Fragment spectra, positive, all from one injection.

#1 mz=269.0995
- 269.0997:85% = C11H18NaO6+ precursor
- 251.0898:9% = C11H16NaO5+ (H2O lost)
- 223.0957:10%
- 205.0861:7%
- 195.1194:9%
- 191.1071:8%
- 191.0701:11% = C11H11O3+ (H7NaO3 lost)
- 181.0850:6%
- 177.0912:10% = C11H13O2+ (H5NaO4 lost)
- 163.0753:12% = C10H11O2+ (CH7NaO4 lost)
- 147.0808:7% = C10H11O+ (CH7NaO5 lost)
- 135.0804:7% = C9H11O+ (C2H7NaO5 lost)
- 133.1015:6% = C10H13+ (CH5NaO6 lost)
- 121.1015:6% = C9H13+ (C2H5NaO6 lost)
- 118.0581:80%
- 117.0548:100% = C5H9O3+ (C6H9NaO3 lost)
- 107.0858:6% = C8H11+ (C3H7NaO6 lost)
- 97.0650:7% = C6H9O+ (C5H9NaO5 lost)
What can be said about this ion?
Tentative composition C11H18NaO6+. This spectrum alone may not be enough to confirm it. (p = 0.54). Retention time: 240 s.

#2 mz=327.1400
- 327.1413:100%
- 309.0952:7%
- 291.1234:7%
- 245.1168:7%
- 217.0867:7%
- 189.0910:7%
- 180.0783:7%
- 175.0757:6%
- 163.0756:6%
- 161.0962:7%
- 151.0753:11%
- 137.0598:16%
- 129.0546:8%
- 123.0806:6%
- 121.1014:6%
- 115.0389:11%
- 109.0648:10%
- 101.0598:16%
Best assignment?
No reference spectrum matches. Tentative formulas, best first: C11H23N2O9+ (score 0.64, explains 68%). If right, neutral C11H22N2O9, [M+H]+. If C11H23N2O9+: main product ions: 163.0756 C10H11O2+, 151.0753 C9H11O2+, 137.0598 C8H9O2+, 129.0546 C6H9O3+, 123.0806 C8H11O+, 121.1014 C9H13+, 115.0389 C5H7O3+, 109.0648 C7H9O+, 101.0598 C5H9O2+. Retention time: 247 s.

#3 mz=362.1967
- 362.1964:100% = C20H28NO5+ precursor
- 288.1590:6% = C17H22NO3+ (C3H6O2 lost)
- 281.2305:4%
- 232.1692:3% = C15H22NO+ (C5H6O4 lost)
- 183.1023:4% = C10H15O3+ (C10H13NO2 lost)
- 169.0861:14% = C9H13O3+ (C11H15NO2 lost)
- 161.0961:5% = C11H13O+
- 143.0862:3% = C11H11+
- 130.0863:3% = C6H12NO2+
- 124.0757:5% = C7H10NO+
- 123.0808:5% = C8H11O+
- 119.0858:4% = C9H11+
- 109.0650:7% = C7H9O+
- 103.0392:3% = C4H7O3+
- 101.0596:4% = C5H9O2+
- 91.0543:8% = C7H7+
- 85.0843:10%
- 84.0810:28% = C5H10N+
What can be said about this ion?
Tentative composition C20H28NO5+. Another ion of the same compound would help confirm this. (p = 0.52). Retention time: 256 s.

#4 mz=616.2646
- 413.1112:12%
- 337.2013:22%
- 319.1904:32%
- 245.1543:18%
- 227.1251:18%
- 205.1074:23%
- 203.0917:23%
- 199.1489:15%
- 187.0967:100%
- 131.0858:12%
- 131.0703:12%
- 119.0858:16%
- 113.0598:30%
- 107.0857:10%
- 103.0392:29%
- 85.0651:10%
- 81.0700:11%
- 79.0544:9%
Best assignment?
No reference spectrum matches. No formula scored well. Fragments with one fitting formula: 131.0858 C10H11+, 131.0703 C6H11O3+, 119.0858 C9H11+, 113.0598 C6H9O2+, 107.0857 C8H11+, 103.0392 C4H7O3+, 85.0651 C5H9O+, 81.0700 C6H9+, 79.0544 C6H7+. Retention time: 265 s.

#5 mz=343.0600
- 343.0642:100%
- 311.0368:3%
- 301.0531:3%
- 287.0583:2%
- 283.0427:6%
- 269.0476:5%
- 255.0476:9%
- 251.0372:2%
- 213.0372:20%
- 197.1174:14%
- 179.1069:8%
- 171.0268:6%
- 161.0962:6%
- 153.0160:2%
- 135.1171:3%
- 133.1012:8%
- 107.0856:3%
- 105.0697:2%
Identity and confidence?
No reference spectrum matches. No formula scored well. Fragments with one fitting formula: 135.1171 C10H15+, 133.1012 C10H13+, 107.0856 C8H11+, 105.0697 C8H9+. Retention time: 273 s.

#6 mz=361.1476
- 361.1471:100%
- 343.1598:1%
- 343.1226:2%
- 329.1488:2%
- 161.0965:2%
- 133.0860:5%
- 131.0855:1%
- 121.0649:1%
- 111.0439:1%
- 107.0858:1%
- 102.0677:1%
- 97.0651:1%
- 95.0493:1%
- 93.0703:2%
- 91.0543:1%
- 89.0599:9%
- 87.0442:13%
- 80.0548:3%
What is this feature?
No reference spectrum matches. Tentative formulas, best first: C14H26NaO9+ (score 0.14, explains 80%). Fragments with one fitting formula: 133.0860 C6H13O3+, 131.0855 C10H11+, 121.0649 C8H9O+, 111.0439 C6H7O2+, 107.0858 C8H11+, 97.0651 C6H9O+, 95.0493 C6H7O+, 93.0703 C7H9+, 91.0543 C7H7+, 89.0599 C4H9O2+, 87.0442 C4H7O2+. Commonly read as 133.0860 (polyethylene glycol unit), 89.0599 (polyethylene glycol unit), though other structures fit. Retention time: 286 s.

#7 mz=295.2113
- 295.2097:7% = C14H31O6+ precursor
- 277.1445:9%
- 251.1641:12%
- 221.0813:6%
- 207.1383:36% = C13H19O2+ (CH12O4 lost)
- 203.0702:8%
- 189.1275:14%
- 175.1336:8% = C9H19O3+ (C5H12O3 lost)
- 175.0754:7%
- 163.1122:16% = C11H15O+ (C3H16O5 lost)
- 161.1175:14% = C8H17O3+ (C6H14O3 lost)
- 151.0757:100% = C9H11O2+ (C5H20O4 lost)
- 125.0596:9% = C7H9O2+ (C7H22O4 lost)
- 123.0806:23% = C8H11O+ (C6H20O5 lost)
- 117.0912:54% = C6H13O2+ (C8H18O4 lost)
- 103.0755:92% = C5H11O2+ (C9H20O4 lost)
- 101.0599:10% = C5H9O2+ (C9H22O4 lost)
- 81.0702:6% = C6H9+
Which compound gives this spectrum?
Ion C14H31O6+, likely [M+H]+ of C14H30O6; structure open. A better scan would help confirm this. (p = 0.83). Retention time: 289 s.

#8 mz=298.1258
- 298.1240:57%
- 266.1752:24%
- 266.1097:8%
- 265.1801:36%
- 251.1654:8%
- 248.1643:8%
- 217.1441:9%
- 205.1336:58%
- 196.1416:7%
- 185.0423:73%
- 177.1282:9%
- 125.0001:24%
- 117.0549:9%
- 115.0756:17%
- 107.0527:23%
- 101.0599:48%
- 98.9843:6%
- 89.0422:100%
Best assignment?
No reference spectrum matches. No formula scored well. Fragments with one fitting formula: 117.0549 C5H9O3+, 115.0756 C6H11O2+, 101.0599 C5H9O2+. Retention time: 316 s.

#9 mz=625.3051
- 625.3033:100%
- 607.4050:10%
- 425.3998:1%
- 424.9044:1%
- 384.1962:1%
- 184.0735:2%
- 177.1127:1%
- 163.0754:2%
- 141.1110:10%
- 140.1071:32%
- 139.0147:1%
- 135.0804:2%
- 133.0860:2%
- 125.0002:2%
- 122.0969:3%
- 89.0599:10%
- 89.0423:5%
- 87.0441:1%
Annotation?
The ion is C26H50NaO15+. Another ion of the same compound would help confirm this. Retention time: 354 s.

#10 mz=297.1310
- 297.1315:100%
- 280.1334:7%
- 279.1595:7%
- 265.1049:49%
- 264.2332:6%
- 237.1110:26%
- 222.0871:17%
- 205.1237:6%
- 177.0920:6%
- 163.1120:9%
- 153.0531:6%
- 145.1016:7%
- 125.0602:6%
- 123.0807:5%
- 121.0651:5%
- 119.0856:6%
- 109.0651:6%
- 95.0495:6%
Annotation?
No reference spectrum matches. No formula scored well. Losses from the precursor: CH4O to 265.1049, C2H4O2 to 237.1110. Fragments with one fitting formula: 145.1016 C11H13+, 125.0602 C7H9O2+, 123.0807 C8H11O+, 121.0651 C8H9O+, 119.0856 C9H11+, 109.0651 C7H9O+, 95.0495 C6H7O+. Retention time: 356 s.

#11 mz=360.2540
- 360.2554:100% = C22H34NO3+ precursor
- 342.1424:5%
- 300.1317:4%
- 265.1447:4%
- 255.1129:2%
- 245.1779:22% = C16H23NO+•
- 237.0876:5%
- 230.1544:4% = C15H20NO+ (C7H14O2 lost)
- 219.0778:1%
- 216.1762:3%
- 202.1603:2%
- 177.0666:2%
- 175.0876:2%
- 174.0921:2% = C11H12NO+ (C11H22O2 lost)
- 148.0760:14% = C9H10NO+
- 123.0807:2% = C8H11O+
- 111.0445:1% = C6H7O2+
- 97.0650:2% = C6H9O+
What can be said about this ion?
Tentative composition C22H34NO3+. (p = 0.80). Retention time: 365 s.

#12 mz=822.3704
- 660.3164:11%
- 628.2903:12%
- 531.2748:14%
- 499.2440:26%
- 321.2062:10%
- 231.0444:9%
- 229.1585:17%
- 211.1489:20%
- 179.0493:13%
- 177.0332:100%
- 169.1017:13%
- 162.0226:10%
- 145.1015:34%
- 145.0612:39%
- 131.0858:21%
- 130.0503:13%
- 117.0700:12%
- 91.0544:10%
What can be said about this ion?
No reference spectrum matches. No formula scored well. Losses from the precursor: C6H10O5 to 660.3164. Fragments with one fitting formula: 169.1017 C13H13+, 145.1015 C11H13+, 145.0612 C5H9N2O3+, 131.0858 C10H11+, 130.0503 C5H8NO3+, 117.0700 C9H9+, 91.0544 C7H7+. Retention time: 370 s.

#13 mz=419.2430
- 419.2485:9%
- 359.1506:12%
- 355.1924:6%
- 295.1689:7%
- 289.0238:16%
- 219.0181:25%
- 211.1333:6% = C12H19O3+
- 207.1378:7% = C13H19O2+
- 207.1021:9% = C12H15O3+
- 177.0073:10%
- 175.0757:7% = C11H11O2+
- 161.0965:6% = C11H13O+
- 158.9968:7%
- 151.0754:8% = C9H11O2+
- 133.1016:6% = C10H13+
- 121.1011:7% = C9H13+
- 81.0703:7% = C6H9+
- 75.0444:100% = C3H7O2+
Which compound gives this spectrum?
Tentative composition C24H35O6+. (p = 0.84). Retention time: 379 s.

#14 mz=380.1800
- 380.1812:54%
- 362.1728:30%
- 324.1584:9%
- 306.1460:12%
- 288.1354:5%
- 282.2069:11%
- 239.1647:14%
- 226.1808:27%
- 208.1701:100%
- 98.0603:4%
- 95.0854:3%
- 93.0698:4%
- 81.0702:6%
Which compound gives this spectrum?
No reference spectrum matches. Tentative formulas, best first: C16H27N3NaO6+ (score 0.13, explains 79%). Fragments with one fitting formula: 81.0702 C6H9+. Retention time: 380 s.

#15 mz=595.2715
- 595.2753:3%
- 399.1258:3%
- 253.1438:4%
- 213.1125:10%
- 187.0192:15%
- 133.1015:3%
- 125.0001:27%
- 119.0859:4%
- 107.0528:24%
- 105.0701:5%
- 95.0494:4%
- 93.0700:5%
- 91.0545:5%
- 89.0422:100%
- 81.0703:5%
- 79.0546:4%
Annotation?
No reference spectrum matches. Tentative formulas, best first: C32H44NaO7S+ (score 0.11, explains 100%). Fragments with one fitting formula: 91.0545 C7H7+, 81.0703 C6H9+. Retention time: 383 s.

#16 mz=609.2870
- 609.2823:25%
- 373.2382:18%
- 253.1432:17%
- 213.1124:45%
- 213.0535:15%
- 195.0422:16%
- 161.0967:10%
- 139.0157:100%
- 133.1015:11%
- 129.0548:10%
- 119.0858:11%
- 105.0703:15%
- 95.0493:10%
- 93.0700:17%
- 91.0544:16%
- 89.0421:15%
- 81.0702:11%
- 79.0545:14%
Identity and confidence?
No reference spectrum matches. No formula scored well. Fragments with one fitting formula: 133.1015 C10H13+, 129.0548 C6H9O3+, 119.0858 C9H11+, 105.0703 C8H9+, 95.0493 C6H7O+, 93.0700 C7H9+, 91.0544 C7H7+, 81.0702 C6H9+, 79.0545 C6H7+. Commonly read as 91.0544 (benzyl or tropylium), though other structures fit. Retention time: 384 s.

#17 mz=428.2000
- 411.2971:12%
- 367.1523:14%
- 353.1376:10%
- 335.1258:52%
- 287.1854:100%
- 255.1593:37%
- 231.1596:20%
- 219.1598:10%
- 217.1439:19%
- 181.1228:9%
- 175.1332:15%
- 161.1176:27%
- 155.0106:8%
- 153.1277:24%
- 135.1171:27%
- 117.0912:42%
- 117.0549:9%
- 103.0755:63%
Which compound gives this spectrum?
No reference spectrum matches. No formula scored well. Fragments with one fitting formula: 161.1176 C8H17O3+, 153.1277 C10H17O+, 135.1171 C10H15+, 117.0912 C6H13O2+, 117.0549 C5H9O3+, 103.0755 C5H11O2+. Retention time: 385 s.

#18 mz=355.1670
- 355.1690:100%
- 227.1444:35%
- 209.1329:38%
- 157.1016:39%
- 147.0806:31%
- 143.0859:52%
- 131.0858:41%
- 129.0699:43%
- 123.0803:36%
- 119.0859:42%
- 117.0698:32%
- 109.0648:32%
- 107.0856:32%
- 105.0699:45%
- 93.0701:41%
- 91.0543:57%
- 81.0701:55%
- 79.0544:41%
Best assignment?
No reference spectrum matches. No formula scored well. Fragments with one fitting formula: 157.1016 C12H13+, 143.0859 C11H11+, 131.0858 C10H11+, 129.0699 C10H9+, 123.0803 C8H11O+, 119.0859 C9H11+, 117.0698 C9H9+, 109.0648 C7H9O+, 107.0856 C8H11+, 105.0699 C8H9+, 93.0701 C7H9+, 91.0543 C7H7+, 81.0701 C6H9+, 79.0544 C6H7+. Commonly read as 91.0543 (benzyl or tropylium), though other structures fit. Retention time: 403 s.

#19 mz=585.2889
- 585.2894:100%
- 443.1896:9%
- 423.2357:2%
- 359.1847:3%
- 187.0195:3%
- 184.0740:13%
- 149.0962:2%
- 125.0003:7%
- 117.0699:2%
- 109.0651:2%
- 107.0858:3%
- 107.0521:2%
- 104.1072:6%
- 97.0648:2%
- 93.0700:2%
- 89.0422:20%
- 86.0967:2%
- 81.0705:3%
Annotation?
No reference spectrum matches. No formula scored well. Losses from the precursor: C6H10O5 to 423.2357. Fragments with one fitting formula: 149.0962 C10H13O+, 117.0699 C9H9+, 109.0651 C7H9O+, 107.0858 C8H11+, 104.1072 C5H14NO+, 97.0648 C6H9O+, 93.0700 C7H9+, 86.0967 C5H12N+, 81.0705 C6H9+. Commonly read as 104.1072 (choline), though other structures fit. Retention time: 408 s.

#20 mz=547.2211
- 547.2162:22% = C25H39O11S+ precursor
- 321.2060:59% = C19H29O4+
- 229.1591:100% = C16H21O+
- 211.1484:54% = C16H19+
- 201.1638:26% = C15H21+
- 187.1485:30% = C14H19+
- 185.1329:15% = C14H17+
- 169.1014:20% = C13H13+
- 145.1015:57% = C11H13+
- 143.0860:15% = C11H11+
- 133.1014:17% = C10H13+
- 131.0858:53% = C10H11+
- 129.0694:17% = C10H9+
- 119.0856:13% = C9H11+
- 117.0697:22% = C9H9+
- 95.0856:11% = C7H11+
- 91.0545:16% = C7H7+
- 81.0702:16% = C6H9+
Annotation?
A weak lead: SQMG 16:5, C25H38O11S, [M+H]+. (p = 0.51). Retention time: 410 s.

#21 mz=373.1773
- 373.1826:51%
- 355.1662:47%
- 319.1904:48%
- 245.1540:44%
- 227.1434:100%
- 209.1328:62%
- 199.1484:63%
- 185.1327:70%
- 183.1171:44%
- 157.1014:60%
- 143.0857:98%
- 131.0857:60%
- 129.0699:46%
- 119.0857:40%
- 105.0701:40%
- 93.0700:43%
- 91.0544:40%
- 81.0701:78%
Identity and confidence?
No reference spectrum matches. Tentative formulas, best first: C18H30O6P+ (score 0.67, explains 95%). If C18H30O6P+: peaks explained: 355.1662 C18H28O5P+, 245.1540 C16H21O2+, 227.1434 C16H19O+, 209.1328 C16H17+, 199.1484 C15H19+, 185.1327 C14H17+, 183.1171 C14H15+, 157.1014 C12H13+, 143.0857 C11H11+, 131.0857 C10H11+, 129.0699 C10H9+, 119.0857 C9H11+, 105.0701 C8H9+, 93.0700 C7H9+, 91.0544 C7H7+, 81.0701 C6H9+. Losses from the precursor: H2O to 355.1662. Retention time: 411 s.

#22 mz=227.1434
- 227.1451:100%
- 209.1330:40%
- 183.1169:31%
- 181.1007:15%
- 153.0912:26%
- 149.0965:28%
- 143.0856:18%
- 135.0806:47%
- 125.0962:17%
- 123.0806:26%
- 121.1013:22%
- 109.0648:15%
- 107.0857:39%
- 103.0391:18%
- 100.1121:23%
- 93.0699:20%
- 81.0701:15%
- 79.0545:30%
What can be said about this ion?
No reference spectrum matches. No formula scored well. Losses from the precursor: H2O to 209.1330, C2H6O to 181.1007, C6H6 to 149.0965. Fragments with one fitting formula: 149.0965 C10H13O+, 143.0856 C11H11+, 135.0806 C9H11O+, 123.0806 C8H11O+, 121.1013 C9H13+, 109.0648 C7H9O+, 107.0857 C8H11+, 93.0699 C7H9+, 81.0701 C6H9+, 79.0545 C6H7+. Retention time: 412 s.

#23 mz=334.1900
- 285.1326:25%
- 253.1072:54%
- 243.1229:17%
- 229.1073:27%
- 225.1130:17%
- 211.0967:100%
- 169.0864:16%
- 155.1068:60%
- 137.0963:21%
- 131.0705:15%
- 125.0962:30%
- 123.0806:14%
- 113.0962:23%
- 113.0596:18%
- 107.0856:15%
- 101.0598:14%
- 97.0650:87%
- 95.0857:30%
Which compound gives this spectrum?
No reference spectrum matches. No formula scored well. Fragments with one fitting formula: 169.0864 C9H13O3+, 155.1068 C9H15O2+, 137.0963 C9H13O+, 131.0705 C6H11O3+, 125.0962 C8H13O+, 123.0806 C8H11O+, 113.0962 C7H13O+, 113.0596 C6H9O2+, 107.0856 C8H11+, 101.0598 C5H9O2+, 97.0650 C6H9O+, 95.0857 C7H11+. Retention time: 421 s.

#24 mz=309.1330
- 309.1309:100% = C16H21O6+ precursor
- 267.1232:33% = C14H19O5+ (C2H2O lost)
- 235.0968:53% = C13H15O4+ (C3H6O2 lost)
- 217.0865:44% = C13H13O3+ (C3H8O3 lost)
- 207.1025:35% = C12H15O3+ (C4H6O3 lost)
- 193.0866:27% = C11H13O3+ (C5H8O3 lost)
- 189.0914:29% = C12H13O2+ (C4H8O4 lost)
- 175.0757:52% = C11H11O2+ (C5H10O4 lost)
- 167.0705:25% = C9H11O3+ (C7H10O3 lost)
- 151.0756:26% = C9H11O2+ (C7H10O4 lost)
- 147.0807:37% = C10H11O+ (C6H10O5 lost)
- 143.0341:26% = C6H7O4+ (C10H14O2 lost)
- 137.0963:31% = C9H13O+ (C7H8O5 lost)
- 135.0442:31% = C8H7O2+ (C8H14O4 lost)
- 123.0803:29% = C8H11O+ (C8H10O5 lost)
- 109.1011:29% = C8H13+
- 109.0646:41% = C7H9O+
- 95.0857:55% = C7H11+
Best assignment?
Tentative composition C16H21O6+. (p = 0.78). Retention time: 422 s.

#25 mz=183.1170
- 183.1171:100% = C14H15+ precursor
- 168.0936:24% = C13H12+•
- 159.9695:3%
- 155.0857:27% = C12H11+ (C2H4 lost)
- 153.0702:4% = C12H9+ (C2H6 lost)
- 143.0857:3% = C11H11+ (C3H4 lost)
- 142.0778:6% = C11H10+•
- 141.9588:2%
- 141.0700:5% = C11H9+ (C3H6 lost)
- 137.0964:2%
- 131.9744:6%
- 123.1170:4%
- 123.0806:6%
- 113.9638:12%
- 109.0648:2%
- 107.0857:2% = C8H11+ (C6H4 lost)
- 95.0857:3% = C7H11+ (C7H4 lost)
- 81.0701:2% = C6H9+ (C8H6 lost)
What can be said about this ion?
Tentative composition C14H15+. (p = 0.81). Retention time: 427 s.

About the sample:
Organism: Pseudo-nitzschia delicatissima
Mass spectrometer: Q-Exactive
Material: culture dissolved organic matter
Extract: unfiltered
Data set: Pseudonitzschia Metabolomes
